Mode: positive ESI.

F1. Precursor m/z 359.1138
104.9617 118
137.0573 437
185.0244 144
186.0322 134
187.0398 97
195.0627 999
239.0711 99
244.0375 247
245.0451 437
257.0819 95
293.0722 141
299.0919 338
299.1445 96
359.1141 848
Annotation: Neutral losses: C2H4O2 to 299.0919. Formula: undetermined. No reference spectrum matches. Observed at 3.5 min.

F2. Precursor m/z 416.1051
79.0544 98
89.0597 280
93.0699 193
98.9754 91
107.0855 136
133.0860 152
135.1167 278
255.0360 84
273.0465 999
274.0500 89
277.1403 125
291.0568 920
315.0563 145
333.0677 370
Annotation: Low-mass fragments fit 135.1167 C10H15+, 107.0855 C8H11+, 93.0699 C7H9+, 89.0597 C4H9O2+, 79.0544 C6H7+. Commonly read as 89.0597 (polyethylene glycol unit), though other structures fit. Candidate ion formulas, none certain: C20H16F2N3O5+ 0.08. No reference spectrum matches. Observed at 3.5 min.

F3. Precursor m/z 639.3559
67.0546 32 C5H7+
73.0286 69 C3H5O2+
73.0651 43 C4H9O+
79.0545 36 C6H7+
87.0440 310 C4H7O2+
89.0597 750 C4H9O2+
113.0600 33 C6H9O2+
133.0859 402
154.0536 44
177.1129 67 C8H17O4+
213.1641 69 C16H21+
469.2496 104
617.7846 43
639.3574 999 C28H56NaO14+ precursor
Annotation: Likely formula C28H56O14 ([M+Na]+, ion C28H56NaO14+). Another ion of the same compound would help confirm this. Observed at 3.5 min.

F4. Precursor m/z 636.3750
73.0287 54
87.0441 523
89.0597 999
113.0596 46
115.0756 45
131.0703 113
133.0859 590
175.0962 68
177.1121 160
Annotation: Low-mass fragments fit 131.0703 C6H11O3+, 89.0597 C4H9O2+, 87.0441 C4H7O2+, 73.0287 C3H5O2+. Commonly read as 89.0597 (polyethylene glycol unit), though other structures fit. Candidate ion formulas, none certain: C34H54NO10+ 0.38. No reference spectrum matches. Observed at 3.5 min.

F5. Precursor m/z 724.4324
73.0287 999 C3H5O2+
87.0441 154 C4H7O2+
89.0597 664 C4H9O2+
117.0546 101 C5H9O3+
133.0859 389
177.1121 92 C8H17O4+
205.1071 71 C9H17O5+
Annotation: Likely formula C31H62O17 ([M+NH4]+, ion C31H66NO17+). Observed at 3.5 min.
Ranked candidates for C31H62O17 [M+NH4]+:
  O=C(O)CCOCCOCCOCCOCCOCCOCCOCCOCCOCCOCCOCCOCCOCCOCCO, p=15%
  O=COCCOCCOCCOCCOCCOCCOCCOCCOCCOCCOCCOCCOCCOCCOCCO (in silico), p=10%
  COC(=O)COCCOCCOCCOCCOCCOCCOCCOCCOCCOCCOCCOCCOCCOCCO, p=8%
  other, p=67%

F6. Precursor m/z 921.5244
79.0545 263 C6H7+
81.0338 263 C5H5O+
83.0495 167 C5H7O+
89.0598 266 C4H9O2+
93.0699 76 C7H9+
95.0493 179 C6H7O+
95.0860 62 C7H11+
97.0646 68 C6H9O+
105.0701 76 C8H9+
131.0856 70 C10H11+
133.0862 81
133.1015 85
157.1011 77 C12H13+
921.5251 999 C40H82NaO21+ precursor
Annotation: [M+Na]+ of C40H82O21; best candidate, uncertain: OCCOCCOCCOCCOCCOCCOCCOCCOCCOCCOCCOCCOCCOCCOCCOCCOCCOCCOCCOCCO. A better scan would help confirm this. Observed at 3.5 min.
Ranked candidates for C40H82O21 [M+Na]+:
  OCCOCCOCCOCCOCCOCCOCCOCCOCCOCCOCCOCCOCCOCCOCCOCCOCCOCCOCCOCCO, p=60%
  other, p=40%

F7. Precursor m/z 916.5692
87.0441 262 C4H7O2+
89.0597 999 C4H9O2+ (piece *CCOCCO)
131.0703 53 C6H11O3+
133.0859 538
177.1122 124 C8H17O4+ (piece *CCOCCOCCOCCO)
Annotation: Likely OCCOCCOCCOCCOCCOCCOCCOCCOCCOCCOCCOCCOCCOCCOCCOCCOCCOCCOCCOCCO (C40H82O21, [M+NH4]+). Observed at 3.5 min.
Ranked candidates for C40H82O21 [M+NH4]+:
  OCCOCCOCCOCCOCCOCCOCCOCCOCCOCCOCCOCCOCCOCCOCCOCCOCCOCCOCCOCCO, p=77%
  other, p=23%

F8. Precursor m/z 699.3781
71.0494 19 C4H7O+
81.0336 52 C5H5O+
83.0492 25 C5H7O+
87.0442 105 C4H7O2+
89.0597 444 C4H9O2+
93.0697 20 C7H9+
95.0490 20 C6H7O+
109.0049 41
133.0859 184
169.1224 110 C10H17O2+
177.1120 86 C8H17O4+
187.1330 332 C10H19O3+
188.1369 56
699.3782 999 C30H60NaO16+ precursor
Annotation: Best ion formula, uncertain: C30H60NaO16+. Another ion of the same compound would help confirm this. Observed at 3.5 min.

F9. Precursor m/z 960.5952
87.0441 268 C4H7O2+
89.0597 999 C4H9O2+ (piece *CCOCCO)
131.0703 66 C6H11O3+
133.0859 539
177.1121 133 C8H17O4+ (piece *CCOCCOCCOCCO)
Annotation: Likely OCCOCCOCCOCCOCCOCCOCCOCCOCCOCCOCCOCCOCCOCCOCCOCCOCCOCCOCCOCCOCCO (C42H86O22, [M+NH4]+). Observed at 3.6 min.
Ranked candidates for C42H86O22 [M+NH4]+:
  OCCOCCOCCOCCOCCOCCOCCOCCOCCOCCOCCOCCOCCOCCOCCOCCOCCOCCOCCOCCOCCO, p=77%
  other, p=23%

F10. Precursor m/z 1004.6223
87.0441 341 C4H7O2+
89.0597 999 C4H9O2+ (piece *CCOCCO)
103.0391 42 C4H7O3+
131.0703 88 C6H11O3+
133.0859 544
175.0966 40 C8H15O4+
177.1121 144 C8H17O4+ (piece *CCOCCOCCOCCO)
447.3482 44 C28H47O4+
Annotation: Likely OCCOCCOCCOCCOCCOCCOCCOCCOCCOCCOCCOCCOCCOCCOCCOCCOCCOCCOCCOCCOCCOCCO (C44H90O23, [M+NH4]+). Likely class: Organooxygen compounds. Observed at 3.6 min.
Ranked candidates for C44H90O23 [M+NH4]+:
  OCCOCCOCCOCCOCCOCCOCCOCCOCCOCCOCCOCCOCCOCCOCCOCCOCCOCCOCCOCCOCCOCCO, p=75%
  other, p=25%

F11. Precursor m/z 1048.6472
73.0651 43 C4H9O+
87.0441 313 C4H7O2+
89.0597 999 C4H9O2+
131.0702 72 C6H11O3+
133.0859 569
177.1121 133 C8H17O4+
Annotation: [M+NH4]+ of C46H94O24; best candidate, uncertain: OCCOCCOCCOCCOCCOCCOCCOCCOCCOCCOCCOCCOCCOCCOCCOCCOCCOCCOCCOCCOCCOCCOCCO. Observed at 3.7 min.
Ranked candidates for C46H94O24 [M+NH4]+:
  OCCOCCOCCOCCOCCOCCOCCOCCOCCOCCOCCOCCOCCOCCOCCOCCOCCOCCOCCOCCOCCOCCOCCO, p=67%
  other, p=33%

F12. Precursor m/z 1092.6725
87.0441 329 C4H7O2+
89.0597 999 C4H9O2+ (piece *CCOCCO)
131.0701 77 C6H11O3+
133.0859 551
177.1124 121 C8H17O4+ (piece *CCOCCOCCOCCO)
Annotation: Likely OCCOCCOCCOCCOCCOCCOCCOCCOCCOCCOCCOCCOCCOCCOCCOCCOCCOCCOCCOCCOCCOCCOCCOCCO (C48H98O25, [M+NH4]+). Observed at 3.7 min.
Ranked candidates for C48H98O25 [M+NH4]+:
  OCCOCCOCCOCCOCCOCCOCCOCCOCCOCCOCCOCCOCCOCCOCCOCCOCCOCCOCCOCCOCCOCCOCCOCCO, p=71%
  other, p=29%

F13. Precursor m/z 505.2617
71.0494 13 C4H7O+
73.0286 15 C3H5O2+
87.0441 47 C4H7O2+
89.0597 130 C4H9O2+
103.0390 20 C4H7O3+
133.0859 66
161.1323 13 C12H17+
177.1119 21 C8H17O4+
331.1726 13 C14H28NaO7+
385.1384 14
385.2191 15 C18H34NaO7+
445.2416 15 C20H38NaO9+ (C2H4O2 lost)
459.2589 18
505.2619 999 C22H42NaO11+ precursor
Annotation: Likely formula C22H42O11 ([M+Na]+, ion C22H42NaO11+). Another ion of the same compound would help confirm this. Observed at 3.7 min.

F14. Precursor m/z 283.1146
81.0700 15 C6H9+
89.0598 45 C4H9O2+
95.0854 14 C7H11+
123.0804 34 C8H11O+
133.0858 18
141.0910 26 C8H13O2+
145.1011 10 C11H13+
163.0731 39 C8H12NaO2+
163.1114 11 C11H15O+
205.0910 57
223.0943 235 C10H16NaO4+ (C2H4O2 lost)
224.0975 12
268.9778 14
283.1150 999 C12H20NaO6+ precursor
Annotation: Best ion formula, uncertain: C12H20NaO6+. Observed at 3.7 min.
Ranked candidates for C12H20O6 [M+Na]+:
  (3-acetyloxy-4-hydroxy-5,6-dimethyloxan-2-yl)methyl acetate, CC(=O)OCC1OC(C)C(C)C(O)C1OC(C)=O, p=11%
  COC1(C)CC(OC(C)=O)OC(C)C1OC(C)=O, p=4%
  other, p=85%

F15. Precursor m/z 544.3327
83.0856 59 C6H11+
89.0597 213 C4H9O2+
133.0859 111
183.1015 57 C10H15O3+
201.1120 999 C10H17O4+
202.1154 46
245.1382 184 C12H21O5+
289.1640 114 C14H25O6+
333.1905 46
Annotation: [M+NH4]+ of C24H46O12; best candidate, uncertain: O=C(CCCCCCC(=O)OCCOCCOCCOCCO)OCCOCCOCCOCCO. Observed at 3.8 min.
Ranked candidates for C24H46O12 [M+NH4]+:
  O=C(CCCCCCC(=O)OCCOCCOCCOCCO)OCCOCCOCCOCCO, p=62%
  other, p=38%

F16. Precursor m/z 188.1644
57.0704 324 C4H9+
62.0605 999 C2H8NO+
67.0546 52 C5H7+
84.9598 293
88.9526 50
102.9703 59
109.1013 81 C8H13+ (C2H9NO2 lost)
125.9863 50
127.1117 117 C8H15O+ (C2H7NO lost)
143.9967 108
166.0293 69
170.1542 41 C10H20NO+ (H2O lost)
171.1380 167 C10H19O2+ (NH3 lost)
188.1647 61 C10H22NO2+ precursor
Annotation: [M+H]+ of C10H21NO2; a weak lead is NAE 8:0, CCCCCCCC(=O)NCCO or something close to it. Observed at 3.9 min.
Ranked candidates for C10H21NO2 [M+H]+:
  NAE 8:0, CCCCCCCC(=O)NCCO, p=35%
  other, p=65%

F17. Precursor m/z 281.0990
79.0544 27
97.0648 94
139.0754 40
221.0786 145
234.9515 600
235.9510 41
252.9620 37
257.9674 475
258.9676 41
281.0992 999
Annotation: Best ion formula, uncertain: C12H18NaO6+. A better scan would help confirm this. Observed at 3.9 min.

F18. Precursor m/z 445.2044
87.0440 21 C4H7O2+
89.0598 53 C4H9O2+
133.0857 22
161.1324 29 C12H17+
223.0940 16 C10H16NaO4+
231.0839 66 C8H16NaO6+
275.1098 192 C10H20NaO7+
301.0776 38
302.0813 17
305.1714 31 C16H26NaO4+
319.0889 18
387.1991 50 C17H32NaO8+ (C2H2O2 lost)
427.1930 33 C19H32NaO9+ (H2O lost)
445.2034 999 C19H34NaO10+ precursor
Annotation: Likely formula C19H34O10 ([M+Na]+, ion C19H34NaO10+). Observed at 3.9 min.

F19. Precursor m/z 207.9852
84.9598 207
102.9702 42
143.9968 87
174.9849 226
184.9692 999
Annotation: Reads as inorganic or metal-containing ion. Observed at 4.0 min.

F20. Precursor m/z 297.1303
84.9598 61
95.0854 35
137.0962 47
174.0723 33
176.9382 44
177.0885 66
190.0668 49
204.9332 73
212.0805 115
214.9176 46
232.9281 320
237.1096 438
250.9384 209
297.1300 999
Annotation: Best ion formula, uncertain: C13H22NaO6+. This spectrum alone may not be enough to confirm it. Observed at 4.1 min.

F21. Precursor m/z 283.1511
67.0546 50 C5H7+
71.0494 84 C4H7O+
81.0700 94 C6H9+
85.0649 143 C5H9O+
89.0597 97 C4H9O2+
123.1170 62 C9H15+
133.0857 38
141.1274 255 C9H17O+
163.1101 28 C9H16NaO+
223.1306 133 C11H20NaO3+ (C2H4O2 lost)
235.9504 21
236.9485 167
259.9644 150
283.1509 999 C13H24NaO5+ precursor
Annotation: Best ion formula, uncertain: C13H24NaO5+. Observed at 4.1 min.

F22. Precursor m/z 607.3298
73.0286 146 C3H5O2+
73.0650 81 C4H9O+
80.0546 81
87.0441 148 C4H7O2+
89.0597 963 C4H9O2+
90.0631 52
102.0675 72
124.0809 54
133.0859 516
144.0770 74
166.0900 78
177.1121 187 C8H17O4+
188.1030 74
607.3303 999 C29H51O13+ precursor
Annotation: Best ion formula, uncertain: C29H51O13+. A better scan would help confirm this. Observed at 4.1 min.
Ranked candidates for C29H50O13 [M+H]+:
  O=Cc1ccc(OCCOCCOCCOCCOCCOCCOCCOCCOCCOCCOCCO)cc1, p=15%
  other, p=85%

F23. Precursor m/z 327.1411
89.0598 157 C4H9O2+
97.1012 87 C7H13+
121.0624 112 C6H10NaO+
123.0232 68
123.0416 67 C5H8NaO2+
125.0961 74 C8H13O+
133.0859 77
137.0574 66 C6H10NaO2+
149.0391 73
193.0652 292
215.1280 719 C11H19O4+
216.1312 90
263.1064 80
327.1417 999 C14H24NaO7+ precursor
Annotation: Best ion formula, uncertain: C14H24NaO7+. Another ion of the same compound would help confirm this. Observed at 4.1 min.

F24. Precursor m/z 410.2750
79.0543 43 C6H7+
89.0597 41 C4H9O2+
107.0855 72 C8H11+
109.1011 42 C8H13+
131.0855 91 C10H11+
149.0961 188 C10H13O+
199.1328 999 C11H19O3+
200.1361 49
231.0989 40
291.1198 153
351.1416 271
Annotation: Likely formula C19H36O8 ([M+NH4]+, ion C19H40NO8+). Observed at 4.1 min.
Ranked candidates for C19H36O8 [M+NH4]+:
  O=CCCCCCCCC(=O)OCCOCCOCCOCCOCCO (in silico), p=6%
  COC(=O)CCCCCCCCC(=O)OCCOCCOCCOCCO (in silico), p=4%
  O=C(O)CCCCCCCCCC(=O)OCCOCCOCCOCCO (in silico), p=3%
  other, p=87%

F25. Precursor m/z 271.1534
67.0546 82 C5H7+
69.0337 62 C4H5O+
79.0544 77 C6H7+
81.0700 140 C6H9+
91.0542 221 C7H7+
93.0699 999 C7H9+
97.0648 418 C6H9O+
105.0699 198 C8H9+
107.0855 160 C8H11+
109.1012 88 C8H13+
133.1011 436
151.1118 374 C10H15O+
211.1326 126 C12H19O3+ (C2H4O2 lost)
271.1555 144 C14H23O5+ precursor
Annotation: Likely formula C14H22O5 ([M+H]+, ion C14H23O5+). Observed at 4.2 min.

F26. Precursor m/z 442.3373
57.0339 60 C3H5O+
59.0496 999 C3H7O+
117.0909 407 C6H13O2+
175.1329 144 C9H19O3+
233.1746 43 C12H25O4+
Annotation: Likely PPG (7), CC(O)COC(C)COC(C)COC(C)COC(C)COC(C)COC(C)CO (C21H44O8, [M+NH4]+). Observed at 4.2 min.
Ranked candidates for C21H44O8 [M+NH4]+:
  PPG (7), CC(O)COC(C)COC(C)COC(C)COC(C)COC(C)COC(C)CO, p=86%
  CC(O)COCC(C)OCC(C)OCC(C)OCC(C)OCC(C)OCC(C)O, p=3%
  other, p=11%

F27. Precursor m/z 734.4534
87.0441 44 C4H7O2+
89.0597 342 C4H9O2+
97.1012 59 C7H13+
125.0960 68 C8H13O+
133.0859 189
177.1120 43 C8H17O4+
215.1279 999 C11H19O4+
216.1313 55
259.1537 160 C13H23O5+
303.1795 104 C15H27O6+
347.2064 41 C17H31O7+
Annotation: Likely formula C33H64O16 ([M+NH4]+, ion C33H68NO16+). Observed at 4.2 min.

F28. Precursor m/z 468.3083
67.0546 80 C5H7+
81.0700 86 C6H9+
89.0597 170
107.0854 87 C8H11+
109.1012 99 C8H13+
110.0713 412 C5H8N3+
121.1011 115 C9H13+
156.0769 295 C6H10N3O2+
185.1171 81 C10H17O3+
199.1328 554 C11H19O3+
229.1435 233 C12H21O4+
271.1358 220
422.3009 119 C23H40N3O4+ (CH2O2 lost)
468.3068 999 C24H42N3O6+ precursor
Annotation: Best ion formula, uncertain: C24H42N3O6+. A better scan would help confirm this. Observed at 4.2 min.

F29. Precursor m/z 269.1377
79.0544 155 C6H7+
91.0543 70 C7H7+
93.0699 95 C7H9+
95.0493 45 C6H7O+
105.0699 63 C8H9+
107.0855 223 C8H11+
109.0648 69 C7H9O+
121.1012 55 C9H13+
131.0855 220 C10H11+
149.0962 999 C10H13O+
150.0996 53
167.1067 60 C10H15O2+
258.9372 47
260.1266 42
Annotation: Likely formula C14H20O5 ([M+H]+, ion C14H21O5+). Observed at 4.2 min.

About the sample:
Source: Homo sapiens
MS platform: Q Exactive
Study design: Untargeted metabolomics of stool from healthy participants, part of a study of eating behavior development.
Method: C18 RP-UHPLC, Q Exactive, positive mode
Material: stool
Clinical group: healthy
Extract: ethanol-water (9:1)
Project: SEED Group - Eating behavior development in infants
